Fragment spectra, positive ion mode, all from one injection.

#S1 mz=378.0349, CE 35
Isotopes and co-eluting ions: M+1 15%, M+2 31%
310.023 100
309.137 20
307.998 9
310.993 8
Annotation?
Likely inorganic or metal-containing ion. This scan alone may not settle the call. (p = 0.78). Eluted at 2.7 min.

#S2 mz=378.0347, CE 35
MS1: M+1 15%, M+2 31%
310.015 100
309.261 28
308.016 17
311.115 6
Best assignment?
Likely inorganic or metal-containing ion. This scan alone may not settle the call. (p = 0.78). Eluted at 2.6 min.

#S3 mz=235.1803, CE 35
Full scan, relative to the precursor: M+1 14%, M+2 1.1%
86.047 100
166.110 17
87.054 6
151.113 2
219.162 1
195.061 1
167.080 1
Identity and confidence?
Tentative composition C14H23N2O+. This scan alone may not settle the call. (p = 0.69). Eluted at 2.7 min.
Fragment ions: 87.054: C3H7N2O+ (C11H16 lost)

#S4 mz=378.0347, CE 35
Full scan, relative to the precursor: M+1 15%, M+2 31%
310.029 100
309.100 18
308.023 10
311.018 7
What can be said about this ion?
Likely inorganic or metal-containing ion. This scan alone may not settle the call. (p = 0.78). Eluted at 2.7 min.

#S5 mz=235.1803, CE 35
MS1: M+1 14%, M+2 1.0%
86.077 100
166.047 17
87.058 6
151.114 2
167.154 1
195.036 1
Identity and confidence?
Tentative composition C14H23N2O+. This scan alone may not settle the call. Much of the strong signal is not assigned to this ion. Eluted at 2.6 min.

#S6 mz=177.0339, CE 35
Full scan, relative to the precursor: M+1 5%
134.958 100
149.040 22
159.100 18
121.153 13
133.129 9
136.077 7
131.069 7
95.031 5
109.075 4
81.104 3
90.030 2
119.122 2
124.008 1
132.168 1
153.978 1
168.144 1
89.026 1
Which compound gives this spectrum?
Likely inorganic or metal-containing ion. This scan alone may not settle the call. (p = 0.78). Eluted at 2.6 min.

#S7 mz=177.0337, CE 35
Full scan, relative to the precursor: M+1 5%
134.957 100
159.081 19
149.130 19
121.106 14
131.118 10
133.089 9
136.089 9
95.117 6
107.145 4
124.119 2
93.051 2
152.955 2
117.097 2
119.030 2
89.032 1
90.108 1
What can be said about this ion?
Likely inorganic or metal-containing ion. This scan alone may not settle the call. (p = 0.78). Eluted at 2.6 min.

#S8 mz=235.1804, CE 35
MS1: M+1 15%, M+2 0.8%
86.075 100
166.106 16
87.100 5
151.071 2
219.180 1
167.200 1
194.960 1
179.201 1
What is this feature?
Tentative composition C14H23N2O+. Much of the strong signal is not assigned to this ion. Eluted at 2.7 min.

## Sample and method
Listed for the study as a whole: Jatropha curcas, blank sample
MS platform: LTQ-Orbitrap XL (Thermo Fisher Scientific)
This injection: organism: Jatropha curcas; isolate: KDRI2022_SE15_JC0001; tissue: fruit
Title: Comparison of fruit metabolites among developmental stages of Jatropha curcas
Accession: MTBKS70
